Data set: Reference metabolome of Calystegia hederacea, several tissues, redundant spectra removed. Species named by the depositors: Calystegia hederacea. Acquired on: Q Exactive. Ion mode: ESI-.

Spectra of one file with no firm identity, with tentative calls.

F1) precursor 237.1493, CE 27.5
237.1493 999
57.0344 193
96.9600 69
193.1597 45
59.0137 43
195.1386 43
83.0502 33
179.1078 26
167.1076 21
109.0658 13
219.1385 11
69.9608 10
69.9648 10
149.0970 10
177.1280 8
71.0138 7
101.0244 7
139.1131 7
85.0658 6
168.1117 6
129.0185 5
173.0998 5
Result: A weak lead: FA 14:3;O, C14H22O3, [M-H]-. (p = 0.51).
Fragment ions: 237.1493 C14H21O3- (precursor) | 195.1386 C12H19O2- | 193.1597 C13H21O- | 179.1078 C11H15O2- | 177.1280 C12H17O- | 167.1076 C10H15O2- | 149.0970 C10H13O- | 109.0658 C7H9O- | 83.0502 C5H7O- | 59.0137 C2H3O2- | 57.0344 C3H5O-

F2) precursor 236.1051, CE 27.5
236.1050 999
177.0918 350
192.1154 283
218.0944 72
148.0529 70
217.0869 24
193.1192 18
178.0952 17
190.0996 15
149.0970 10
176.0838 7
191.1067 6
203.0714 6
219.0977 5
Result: Losses from the precursor: H2O to 218.0944, CO2 to 192.1154.

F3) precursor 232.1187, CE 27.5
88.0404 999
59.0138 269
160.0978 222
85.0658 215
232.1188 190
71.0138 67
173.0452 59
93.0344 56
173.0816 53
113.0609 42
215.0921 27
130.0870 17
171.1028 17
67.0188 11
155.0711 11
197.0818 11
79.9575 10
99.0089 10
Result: Likely formula C10H19NO5 ([M-H]-, ion C10H18NO5-). (p = 0.99).
Chance of each structure for C10H19NO5 [M-H]-: 0.24 CC(C)(CCO)C(O)C(=O)NCCC(=O)O | 0.05 CC(O)C(C)(C)C(O)C(=O)NCCC(=O)O | 0.05 CCC(C)(CO)C(O)C(=O)NCCC(=O)O (in silico) | 0.66 other
Fragment ions: 232.1188 C10H18NO5- (precursor) | 173.0816 C8H13O4- | 173.0452 C7H9O5- | 160.0978 C7H14NO3- | 113.0609 C6H9O2- | 93.0344 C6H5O- | 88.0404 C3H6NO2- | 85.0658 C5H9O- | 71.0138 C3H3O2- | 59.0138 C2H3O2-

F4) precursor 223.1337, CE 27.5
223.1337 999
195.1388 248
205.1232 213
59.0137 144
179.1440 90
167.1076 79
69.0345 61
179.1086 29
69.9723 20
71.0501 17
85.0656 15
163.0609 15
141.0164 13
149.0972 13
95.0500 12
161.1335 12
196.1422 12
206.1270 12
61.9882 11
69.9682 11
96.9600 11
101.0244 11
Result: A weak lead: FA 13:3;O, C13H20O3, [M-H]-. (p = 0.67).
Fragment ions: 223.1337 C13H19O3- (precursor) | 205.1232 C13H17O2- | 195.1388 C12H19O2- | 179.1440 C12H19O- | 179.1086 C11H15O2- | 167.1076 C10H15O2- | 161.1335 C12H17- | 149.0972 C10H13O- | 101.0244 C4H5O3- | 95.0500 C6H7O- | 85.0656 C5H9O- | 71.0501 C4H7O- | 69.0345 C4H5O- | 59.0137 C2H3O2-

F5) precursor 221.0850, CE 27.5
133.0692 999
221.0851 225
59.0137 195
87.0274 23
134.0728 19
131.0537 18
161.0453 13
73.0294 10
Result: Formula candidates: C9H17O4S- (score 0.84, explains 88%). If right, neutral C9H18O4S, [M-H]-. Assuming C9H17O4S-: main product ions: 133.0692 C6H13OS-, 59.0137 C2H3O2-.

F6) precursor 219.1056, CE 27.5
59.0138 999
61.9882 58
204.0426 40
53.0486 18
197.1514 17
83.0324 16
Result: Low-mass fragments fit 59.0138 C2H3O2-. Formula candidates: C10H19O3S- (score 0.27, explains 55%).

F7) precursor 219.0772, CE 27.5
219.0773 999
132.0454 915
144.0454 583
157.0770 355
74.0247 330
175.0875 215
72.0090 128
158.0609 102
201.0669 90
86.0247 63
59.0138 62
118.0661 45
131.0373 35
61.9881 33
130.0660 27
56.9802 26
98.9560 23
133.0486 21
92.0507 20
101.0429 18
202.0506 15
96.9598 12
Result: [M-H]- of C11H12N2O3; best candidate, uncertain: Oxindolylalanine, NC(CC1C(=O)Nc2ccccc21)C(=O)O. Likely class: Indoles and derivatives. (p = 0.58).
Chance of each structure for C11H12N2O3 [M-H]-: 0.58 Oxindolylalanine, NC(CC1C(=O)Nc2ccccc21)C(=O)O | 0.04 2-amino-3-(3-hydroxyindol-3-yl)propanoic acid, NC(CC1(O)C=Nc2ccccc21)C(=O)O | 0.03 O=C(O)C1CC2c3ccccc3NOC2N1 | 0.35 other
Fragment ions: 219.0773 C11H11N2O3- (precursor) | 201.0669 C11H9N2O2- | 175.0875 C10H11N2O- | 158.0609 C10H8NO- | 157.0770 C10H9N2- | 144.0454 C9H6NO- | 132.0454 C8H6NO- | 118.0661 C8H8N- | 86.0247 C3H4NO2- | 74.0247 C2H4NO2- | 72.0090 C2H2NO2- | 59.0138 C2H3O2-

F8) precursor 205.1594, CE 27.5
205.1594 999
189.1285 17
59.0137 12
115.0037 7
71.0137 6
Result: Likely formula C14H22O ([M-H]-, ion C14H21O-).

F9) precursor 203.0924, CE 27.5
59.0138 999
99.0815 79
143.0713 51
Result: Likely formula C9H16O5 ([M-H]-, ion C9H15O5-). (p = 0.90).
Fragment ions: 143.0713 C7H11O3- | 99.0815 C6H11O- | 59.0138 C2H3O2-

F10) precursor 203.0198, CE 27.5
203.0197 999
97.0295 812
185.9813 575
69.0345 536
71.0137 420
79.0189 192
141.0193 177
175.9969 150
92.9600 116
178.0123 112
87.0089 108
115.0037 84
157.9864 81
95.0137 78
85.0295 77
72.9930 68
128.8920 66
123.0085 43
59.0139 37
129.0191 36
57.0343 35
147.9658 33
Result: [M-H]- of C7H8O7; best candidate, uncertain: Daucic acid, O=C(O)C1=CC(O)C(O)C(C(=O)O)O1. (p = 0.60).
Chance of each structure for C7H8O7 [M-H]-: 0.60 Daucic acid, O=C(O)C1=CC(O)C(O)C(C(=O)O)O1 | 0.04 O=C(O)CC(O)C1OC(=O)C(O)=C1O | 0.36 other
Fragment ions: 203.0197 C7H7O7- (precursor) | 175.9969 C5H4O7-• | 141.0193 C6H5O4- | 129.0191 C5H5O4- | 115.0037 C4H3O4- | 97.0295 C5H5O2- | 95.0137 C5H3O2- | 87.0089 C3H3O3- | 85.0295 C4H5O2- | 79.0189 C5H3O- | 72.9930 C2HO3- | 71.0137 C3H3O2- | 69.0345 C4H5O- | 59.0139 C2H3O2- | 57.0343 C3H5O-

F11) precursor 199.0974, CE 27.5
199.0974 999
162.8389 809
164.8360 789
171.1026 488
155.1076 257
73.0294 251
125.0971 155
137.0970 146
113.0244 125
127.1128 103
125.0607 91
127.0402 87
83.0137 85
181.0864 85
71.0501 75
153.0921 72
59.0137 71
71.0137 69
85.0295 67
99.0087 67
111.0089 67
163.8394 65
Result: Composition C10H15O4-; not identified further. (p = 1.00).
Fragment ions: 199.0974 C10H15O4- (precursor) | 171.1026 C9H15O3- | 155.1076 C9H15O2- | 153.0921 C9H13O2- | 137.0970 C9H13O- | 127.1128 C8H15O- | 127.0402 C6H7O3- | 125.0971 C8H13O- | 125.0607 C7H9O2- | 113.0244 C5H5O3- | 111.0089 C5H3O3- | 99.0087 C4H3O3- | 85.0295 C4H5O2- | 83.0137 C4H3O2- | 73.0294 C3H5O2- | 71.0501 C4H7O- | 71.0137 C3H3O2- | 59.0137 C2H3O2-

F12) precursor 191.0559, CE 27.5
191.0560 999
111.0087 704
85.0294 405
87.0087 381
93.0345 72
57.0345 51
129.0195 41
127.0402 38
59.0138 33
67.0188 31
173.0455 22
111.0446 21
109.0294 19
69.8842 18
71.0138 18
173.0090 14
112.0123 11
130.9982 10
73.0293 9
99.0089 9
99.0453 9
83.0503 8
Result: Likely Quinic acid, O=C(O)C1(O)CC(O)C(O)C(O)C1 (C7H12O6, [M-H]-). (p = 0.82).
Chance of each structure for C7H12O6 [M-H]-: 0.82 Quinic acid, O=C(O)C1(O)CC(O)C(O)C(O)C1 | 0.18 other
Fragment ions: 191.0560 C7H11O6- (precursor) | 129.0195 C5H5O4- | 127.0402 C6H7O3- | 111.0087 C5H3O3- | 93.0345 C6H5O- | 87.0087 C3H3O3- | 85.0294 C4H5O2- | 67.0188 C4H3O- | 59.0138 C2H3O2- acetate or sugar cross-ring ion | 57.0345 C3H5O-

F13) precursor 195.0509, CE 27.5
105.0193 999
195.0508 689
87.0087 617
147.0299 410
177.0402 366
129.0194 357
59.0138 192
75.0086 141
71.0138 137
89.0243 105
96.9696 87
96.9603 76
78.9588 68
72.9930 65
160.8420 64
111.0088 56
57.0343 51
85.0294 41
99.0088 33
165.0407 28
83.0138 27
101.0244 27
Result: Ion formula probably C6H11O7-. The call may need more than this one scan. (p = 0.77).
Chance of each structure for C6H12O7 [M-H]-: 0.24 Gluconic acid, O=C(O)C(O)C(O)C(O)C(O)CO | 0.03 1,1,3,4,5,6-hexahydroxyhexan-2-one, O=C(C(O)O)C(O)C(O)C(O)CO | 0.73 other
Fragment ions: 195.0508 C6H11O7- (precursor) | 177.0402 C6H9O6- | 147.0299 C5H7O5- | 129.0194 C5H5O4- | 111.0088 C5H3O3- | 105.0193 C3H5O4- | 89.0243 C3H5O3- | 87.0087 C3H3O3- | 85.0294 C4H5O2- | 75.0086 C2H3O3- | 72.9930 C2HO3- | 71.0138 C3H3O2- | 59.0138 C2H3O2- | 57.0343 C3H5O-

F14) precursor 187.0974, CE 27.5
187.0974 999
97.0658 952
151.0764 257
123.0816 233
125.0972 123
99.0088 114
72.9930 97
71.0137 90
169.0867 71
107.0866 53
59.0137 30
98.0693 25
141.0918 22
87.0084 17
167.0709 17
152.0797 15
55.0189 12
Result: A weak lead: FA 9:1;O2, C9H16O4, [M-H]-. (p = 0.58).
Fragment ions: 187.0974 C9H15O4- (precursor) | 169.0867 C9H13O3- | 151.0764 C9H11O2- | 125.0972 C8H13O- | 123.0816 C8H11O- | 107.0866 C8H11- | 99.0088 C4H3O3- | 97.0658 C6H9O- | 72.9930 C2HO3- | 71.0137 C3H3O2-

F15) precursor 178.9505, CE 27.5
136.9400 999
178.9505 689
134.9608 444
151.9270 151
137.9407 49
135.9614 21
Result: Reads as inorganic or metal-containing ion. (p = 0.80)

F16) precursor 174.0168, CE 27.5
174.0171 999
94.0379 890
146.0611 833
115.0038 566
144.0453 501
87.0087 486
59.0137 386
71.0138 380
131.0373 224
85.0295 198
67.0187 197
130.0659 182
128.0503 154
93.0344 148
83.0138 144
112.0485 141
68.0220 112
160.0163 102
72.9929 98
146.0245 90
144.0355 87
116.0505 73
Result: Low-mass fragments fit 115.0038 C4H3O4-, 93.0344 C6H5O-, 83.0138 C4H3O2-, 72.9929 C2HO3-, 71.0138 C3H3O2-, 67.0187 C4H3O-, 59.0137 C2H3O2-.

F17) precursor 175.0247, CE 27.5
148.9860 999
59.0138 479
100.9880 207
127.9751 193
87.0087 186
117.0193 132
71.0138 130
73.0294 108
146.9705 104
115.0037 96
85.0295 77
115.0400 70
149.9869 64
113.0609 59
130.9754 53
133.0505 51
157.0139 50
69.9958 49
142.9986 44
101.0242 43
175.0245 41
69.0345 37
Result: Composition C6H7O6-; not identified further. (p = 0.99).
Fragment ions: 175.0245 C6H7O6- (precursor) | 157.0139 C6H5O5- | 142.9986 C5H3O5- | 127.9751 C4O5-• | 117.0193 C4H5O4- | 115.0037 C4H3O4- | 101.0242 C4H5O3- | 100.9880 C3HO4- | 87.0087 C3H3O3- | 85.0295 C4H5O2- | 73.0294 C3H5O2- | 71.0138 C3H3O2- | 59.0138 C2H3O2-

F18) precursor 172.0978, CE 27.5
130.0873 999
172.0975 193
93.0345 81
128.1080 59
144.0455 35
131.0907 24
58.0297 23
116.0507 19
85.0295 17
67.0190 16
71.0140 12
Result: [M-H]- of C8H15NO3; a weak lead is N-acetyl-l-leucine, CC(=O)NC(CC(C)C)C(=O)O or something close to it. (p = 0.52).
Chance of each structure for C8H15NO3 [M-H]-: 0.52 N-acetyl-l-leucine, CC(=O)NC(CC(C)C)C(=O)O | 0.19 N-Acetyl-allo-isoleucine, CCC(C)C(NC(C)=O)C(=O)O | 0.29 other
Fragment ions: 172.0975 C8H14NO3- (precursor) | 130.0873 C6H12NO2- | 128.1080 C7H14NO- | 93.0345 C6H5O-

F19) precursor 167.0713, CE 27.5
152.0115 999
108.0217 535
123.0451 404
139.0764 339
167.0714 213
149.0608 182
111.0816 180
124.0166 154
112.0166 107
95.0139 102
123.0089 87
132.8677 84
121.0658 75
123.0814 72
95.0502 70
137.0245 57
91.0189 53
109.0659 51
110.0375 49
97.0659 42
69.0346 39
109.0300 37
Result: Composition C9H11O3-; not identified further. (p = 1.00).
Fragment ions: 167.0714 C9H11O3- (precursor) | 149.0608 C9H9O2- | 139.0764 C8H11O2- | 137.0245 C7H5O3- | 124.0166 C6H4O3-• | 123.0814 C8H11O- | 123.0451 C7H7O2- | 121.0658 C8H9O- | 112.0166 C5H4O3-• | 111.0816 C7H11O- | 109.0659 C7H9O- | 108.0217 C6H4O2-• | 97.0659 C6H9O- | 95.0502 C6H7O- | 95.0139 C5H3O2-

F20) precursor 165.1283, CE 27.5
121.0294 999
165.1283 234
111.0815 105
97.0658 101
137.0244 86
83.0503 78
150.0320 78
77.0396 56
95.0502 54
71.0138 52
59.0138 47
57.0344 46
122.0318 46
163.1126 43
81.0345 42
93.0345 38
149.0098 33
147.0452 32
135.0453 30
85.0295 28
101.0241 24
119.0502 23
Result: Likely formula C11H18O ([M-H]-, ion C11H17O-). Much of the strong signal is not assigned to this ion.

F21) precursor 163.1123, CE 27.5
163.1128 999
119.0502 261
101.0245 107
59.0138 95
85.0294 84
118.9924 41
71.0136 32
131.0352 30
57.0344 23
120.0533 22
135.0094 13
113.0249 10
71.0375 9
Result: Ion formula probably C11H15O-.

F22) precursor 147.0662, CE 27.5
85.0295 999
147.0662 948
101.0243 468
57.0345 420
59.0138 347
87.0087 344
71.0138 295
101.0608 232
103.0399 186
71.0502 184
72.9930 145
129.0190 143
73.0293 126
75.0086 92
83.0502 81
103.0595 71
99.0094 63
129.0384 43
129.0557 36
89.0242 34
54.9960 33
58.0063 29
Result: Ion formula probably C6H11O4-. The call may need more than this one scan. (p = 0.84).
Fragment ions: 147.0662 C6H11O4- (precursor) | 103.0399 C4H7O3- | 101.0608 C5H9O2- | 101.0243 C4H5O3- | 99.0094 C4H3O3- | 87.0087 C3H3O3- | 85.0295 C4H5O2- | 83.0502 C5H7O- | 75.0086 C2H3O3- | 73.0293 C3H5O2- | 72.9930 C2HO3- | 71.0502 C4H7O- | 71.0138 C3H3O2- | 59.0138 C2H3O2- | 57.0345 C3H5O-
